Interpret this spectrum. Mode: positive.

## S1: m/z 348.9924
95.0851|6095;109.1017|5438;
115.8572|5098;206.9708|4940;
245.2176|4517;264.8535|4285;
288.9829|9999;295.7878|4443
Likely inorganic or metal-containing ion. Observed at 86.7 min.

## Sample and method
Source: Homo sapiens
Instrument: LTQ Orbitrap Velos
Material: primary lung fibroblasts
Time: 0 h
Treatment: mock infection (no virus)
Method: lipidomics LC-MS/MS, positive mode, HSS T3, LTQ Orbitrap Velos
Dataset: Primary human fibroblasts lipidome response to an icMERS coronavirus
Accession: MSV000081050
